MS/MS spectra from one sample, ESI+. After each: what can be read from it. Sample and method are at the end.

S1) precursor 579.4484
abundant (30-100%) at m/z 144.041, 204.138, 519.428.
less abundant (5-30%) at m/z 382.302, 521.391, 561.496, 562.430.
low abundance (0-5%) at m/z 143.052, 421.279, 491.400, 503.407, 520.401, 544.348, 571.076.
Neutral losses: C2H4O2 to 519.428. Ranked ion formulas (unconfirmed): C30H64N2O6P+, score 0.12. RT 475 s.

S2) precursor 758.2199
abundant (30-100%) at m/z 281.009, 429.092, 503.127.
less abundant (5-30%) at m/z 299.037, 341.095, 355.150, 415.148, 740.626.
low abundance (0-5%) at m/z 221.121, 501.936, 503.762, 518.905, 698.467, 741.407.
Likely siloxane background ion. This scan alone may not settle the call. (p = 0.93). RT 486 s.

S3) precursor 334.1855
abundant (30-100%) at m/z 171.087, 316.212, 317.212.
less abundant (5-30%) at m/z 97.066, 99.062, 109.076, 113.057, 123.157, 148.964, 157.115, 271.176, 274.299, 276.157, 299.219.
Low-mass fragments fit 109.076 C6H9N2+, 97.066 C6H9O+. RT 508 s.

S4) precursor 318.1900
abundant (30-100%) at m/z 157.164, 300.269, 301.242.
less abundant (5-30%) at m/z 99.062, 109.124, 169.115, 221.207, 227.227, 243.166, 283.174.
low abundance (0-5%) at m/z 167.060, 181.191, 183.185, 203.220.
Composition C15H28NO6+; not identified further. This scan alone may not settle the call. Some main peaks are unassigned, so the spectrum may be mixed. RT 518 s.

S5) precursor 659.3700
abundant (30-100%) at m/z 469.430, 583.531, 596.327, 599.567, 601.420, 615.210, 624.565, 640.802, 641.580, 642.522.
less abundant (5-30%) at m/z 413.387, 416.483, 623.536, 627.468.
Best ion formula, uncertain: C32H55N2O12+. Another ion of the same compound would help confirm this. Some main peaks are unassigned, so the spectrum may be mixed. RT 533 s.

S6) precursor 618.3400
abundant (30-100%) at m/z 201.111 [C10H17O4+], 401.216 [C20H33O8+].
less abundant (5-30%) at m/z 111.044 [C6H7O2+], 129.054 [C6H9O3+], 147.065 [C6H11O4+], 183.101 [C10H15O3+], 255.158 [C14H23O4+], 311.148 [C16H23O6+], 329.158 [C16H25O7+], 383.205 [C20H31O7+], 529.263 [C26H41O11+ (C4H11NO lost)], 601.319 [C30H49O12+ (NH3 lost)].
low abundance (0-5%) at m/z 101.059 [C5H9O2+], 511.251.
[M+NH4]+ of C30H48O12, probably (AA-BD)3 cyclic, O=C1CCCCC(=O)OCCCCOC(=O)CCCCC(=O)OCCCCOC(=O)CCCCC(=O)OCCCCO1. Class: Carboxylic acids and derivatives. (p = 0.82). RT 533 s.
Candidates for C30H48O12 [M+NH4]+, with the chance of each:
- (AA-BD)3 cyclic, O=C1CCCCC(=O)OCCCCOC(=O)CCCCC(=O)OCCCCOC(=O)CCCCC(=O)OCCCCO1, p=0.82
- none of these, p=0.18

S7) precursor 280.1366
abundant (30-100%) at m/z 165.073 [C10H13S+], 280.136 [C15H22NO2S+ (precursor)].
less abundant (5-30%) at m/z 128.107 [C7H14NO+ from *C(C)(C)N1CCOCC1], 166.076.
low abundance (0-5%) at m/z 129.110, 146.072, 193.067 [C11H13OS+ from *C(C)(C)C(=O)c1ccc(SC)cc1], 194.071.
[M+H]+ of C15H21NO2S, probably 2-Methyl-4'-(methylthio)-2-morpholinopropiophenone, CSc1ccc(C(=O)C(C)(C)N2CCOCC2)cc1. (p = 0.83). RT 577 s.
Candidates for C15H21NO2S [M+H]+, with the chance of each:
- 2-Methyl-4'-(methylthio)-2-morpholinopropiophenone, CSc1ccc(C(=O)C(C)(C)N2CCOCC2)cc1, p=0.83
- none of these, p=0.17

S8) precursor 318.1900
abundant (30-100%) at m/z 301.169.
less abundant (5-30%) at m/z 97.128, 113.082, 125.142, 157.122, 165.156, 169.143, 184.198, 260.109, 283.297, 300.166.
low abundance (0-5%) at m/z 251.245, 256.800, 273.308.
Composition C15H28NO6+; not identified further. This scan alone may not settle the call. Some main peaks are unassigned, so the spectrum may be mixed. RT 582 s.

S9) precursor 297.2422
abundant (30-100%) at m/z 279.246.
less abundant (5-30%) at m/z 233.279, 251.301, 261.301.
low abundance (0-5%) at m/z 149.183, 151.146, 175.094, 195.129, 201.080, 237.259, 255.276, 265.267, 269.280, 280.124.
Composition C18H33O3+; not identified further. This scan alone may not settle the call. Some main peaks are unassigned, so the spectrum may be mixed. RT 584 s.

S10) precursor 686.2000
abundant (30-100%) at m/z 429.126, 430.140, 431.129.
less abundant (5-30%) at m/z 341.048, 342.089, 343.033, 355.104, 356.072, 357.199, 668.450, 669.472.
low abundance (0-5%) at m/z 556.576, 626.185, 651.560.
Likely siloxane background ion. This scan alone may not settle the call. (p = 0.93). RT 585 s.

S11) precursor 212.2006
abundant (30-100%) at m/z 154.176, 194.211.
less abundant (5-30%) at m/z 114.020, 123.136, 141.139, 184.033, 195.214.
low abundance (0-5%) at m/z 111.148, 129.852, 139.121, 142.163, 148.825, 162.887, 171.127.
Low-mass fragments fit 141.139 C8H17N2+. RT 596 s.

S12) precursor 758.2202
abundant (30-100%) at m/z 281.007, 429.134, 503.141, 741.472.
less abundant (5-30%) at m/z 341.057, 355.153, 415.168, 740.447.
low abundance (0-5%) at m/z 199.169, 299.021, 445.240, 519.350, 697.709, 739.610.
Likely siloxane background ion. This scan alone may not settle the call. (p = 0.93). RT 616 s.

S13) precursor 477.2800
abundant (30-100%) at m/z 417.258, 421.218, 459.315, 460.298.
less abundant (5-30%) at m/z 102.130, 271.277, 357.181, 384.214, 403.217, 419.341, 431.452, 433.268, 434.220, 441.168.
Neutral losses: C4H8 to 421.218, C2H4O2 to 417.258. RT 625 s.

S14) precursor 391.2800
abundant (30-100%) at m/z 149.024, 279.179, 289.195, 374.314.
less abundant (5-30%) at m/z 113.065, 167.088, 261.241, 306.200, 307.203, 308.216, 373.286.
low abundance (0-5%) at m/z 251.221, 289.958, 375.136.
Best ion formula, uncertain: C24H39O4+. This scan alone may not settle the call. Some main peaks are unassigned, so the spectrum may be mixed. RT 631 s.

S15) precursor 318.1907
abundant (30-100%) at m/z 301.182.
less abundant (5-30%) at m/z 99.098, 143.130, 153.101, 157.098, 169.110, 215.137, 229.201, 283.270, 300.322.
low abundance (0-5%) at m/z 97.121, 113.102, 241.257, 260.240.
Composition C15H28NO6+; not identified further. This scan alone may not settle the call. Some main peaks are unassigned, so the spectrum may be mixed. RT 645 s.

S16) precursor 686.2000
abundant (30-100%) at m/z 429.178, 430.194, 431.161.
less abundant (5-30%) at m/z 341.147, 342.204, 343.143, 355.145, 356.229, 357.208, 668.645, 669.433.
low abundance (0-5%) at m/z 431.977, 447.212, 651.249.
Likely siloxane background ion. This scan alone may not settle the call. (p = 0.93). RT 646 s.

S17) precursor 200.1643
abundant (30-100%) at m/z 116.107 [C6H14NO+ (C5H8O lost)], 158.117 [C8H16NO2+ (C3H6 lost)], 200.164 [C11H22NO2+ (precursor)].
less abundant (5-30%) at m/z 98.096 [C6H12N+], 139.123, 140.106 [C8H14NO+ (C3H8O lost)], 140.126.
low abundance (0-5%) at m/z 99.080, 100.076, 158.152.
C11H22NO2+; most likely C11H21NO2 as [M+H]+. No structure assigned. (p = 0.74). RT 647 s.

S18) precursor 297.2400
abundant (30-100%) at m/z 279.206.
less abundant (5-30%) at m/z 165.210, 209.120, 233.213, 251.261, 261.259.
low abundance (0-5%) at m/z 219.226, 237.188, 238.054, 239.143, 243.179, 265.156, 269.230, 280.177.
Composition C18H33O3+; not identified further. This scan alone may not settle the call. Some main peaks are unassigned, so the spectrum may be mixed. RT 659 s.

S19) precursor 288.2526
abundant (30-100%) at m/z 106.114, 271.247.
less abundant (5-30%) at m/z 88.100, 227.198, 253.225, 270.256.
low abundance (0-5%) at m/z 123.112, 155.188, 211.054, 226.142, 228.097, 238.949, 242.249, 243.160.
Best ion formula, uncertain: C16H34NO3+. Some main peaks are unassigned, so the spectrum may be mixed. RT 661 s.

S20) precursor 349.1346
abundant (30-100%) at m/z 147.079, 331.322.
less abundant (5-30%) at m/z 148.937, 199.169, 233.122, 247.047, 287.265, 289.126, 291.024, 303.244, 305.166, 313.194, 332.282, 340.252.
Best ion formula, uncertain: C22H22O2P+. Some main peaks are unassigned, so the spectrum may be mixed. RT 696 s.

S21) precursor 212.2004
abundant (30-100%) at m/z 212.200 [C13H26NO+ (precursor)].
less abundant (5-30%) at m/z 100.112 [C6H14N+], 119.060, 123.116 [C9H15+ (C4H11NO lost)], 141.127 [C9H17O+ (C4H9N lost)], 154.158 [C10H20N+ (C3H6O lost)].
low abundance (0-5%) at m/z 94.065 [C6H8N+], 108.080 [C7H10N+], 109.101 [C8H13+], 128.106 [C7H14NO+ (C6H12 lost)], 136.112, 152.143 [C10H18N+ (C3H8O lost)], 153.138, 195.091.
C13H26NO+; most likely C13H25NO as [M+H]+. No structure assigned. (p = 0.75). RT 703 s.

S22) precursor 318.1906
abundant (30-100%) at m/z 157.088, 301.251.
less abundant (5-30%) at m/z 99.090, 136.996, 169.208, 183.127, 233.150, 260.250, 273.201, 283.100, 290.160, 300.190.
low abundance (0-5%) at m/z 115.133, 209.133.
Composition C15H28NO6+; not identified further. This scan alone may not settle the call. Some main peaks are unassigned, so the spectrum may be mixed. RT 708 s.

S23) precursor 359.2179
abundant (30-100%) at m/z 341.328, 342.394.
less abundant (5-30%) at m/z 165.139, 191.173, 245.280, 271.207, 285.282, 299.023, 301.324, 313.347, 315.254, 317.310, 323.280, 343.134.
Best ion formula, uncertain: C17H31N2O6+. Another ion of the same compound would help confirm this. Some main peaks are unassigned, so the spectrum may be mixed. RT 710 s.

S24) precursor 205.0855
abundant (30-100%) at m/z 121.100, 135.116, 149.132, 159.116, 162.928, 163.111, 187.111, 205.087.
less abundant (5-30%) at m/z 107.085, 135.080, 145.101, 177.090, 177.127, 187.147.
Best ion formula, uncertain: C12H13O3+. The call may need more than this one scan. RT 712 s.

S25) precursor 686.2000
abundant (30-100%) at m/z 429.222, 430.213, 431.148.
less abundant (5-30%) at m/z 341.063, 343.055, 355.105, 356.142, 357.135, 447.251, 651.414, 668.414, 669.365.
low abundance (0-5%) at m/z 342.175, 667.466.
Likely siloxane background ion. This scan alone may not settle the call. (p = 0.93). RT 716 s.

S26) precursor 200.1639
abundant (30-100%) at m/z 116.107 [C6H14NO+ (C5H8O lost)], 158.117 [C8H16NO2+ (C3H6 lost)], 200.163 [C11H22NO2+ (precursor)].
less abundant (5-30%) at m/z 98.096 [C6H12N+], 139.123, 140.106 [C8H14NO+ (C3H8O lost)], 140.126.
low abundance (0-5%) at m/z 97.076, 99.080, 102.091, 158.152, 167.141.
C11H22NO2+; most likely C11H21NO2 as [M+H]+. No structure assigned. (p = 0.74). RT 719 s.

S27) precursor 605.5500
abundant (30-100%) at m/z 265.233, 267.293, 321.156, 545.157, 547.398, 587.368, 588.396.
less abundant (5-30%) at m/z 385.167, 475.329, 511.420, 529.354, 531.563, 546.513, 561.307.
Composition C39H73O4+; not identified further. This scan alone may not settle the call. Some main peaks are unassigned, so the spectrum may be mixed. RT 732 s.

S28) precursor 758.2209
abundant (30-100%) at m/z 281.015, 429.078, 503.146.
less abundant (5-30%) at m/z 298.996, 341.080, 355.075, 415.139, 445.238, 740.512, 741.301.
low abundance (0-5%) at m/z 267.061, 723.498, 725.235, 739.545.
Likely siloxane background ion. This scan alone may not settle the call. (p = 0.93). RT 734 s.

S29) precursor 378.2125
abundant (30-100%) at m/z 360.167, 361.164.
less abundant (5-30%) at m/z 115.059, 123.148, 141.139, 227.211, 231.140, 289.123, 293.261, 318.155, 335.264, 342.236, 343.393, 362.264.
Neutral losses: HCl to 342.236. Low-mass fragments fit 141.139 C8H17N2+. RT 745 s.

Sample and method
Organism or sample type: Homo sapiens
MS platform: LTQ Orbitrap Velos
This injection: time: 36 h; method: lipidomics LC-MS/MS, HSST3 column, positive mode; treatment: icMERS-CoV infection; material: primary lung fibroblasts
Dataset: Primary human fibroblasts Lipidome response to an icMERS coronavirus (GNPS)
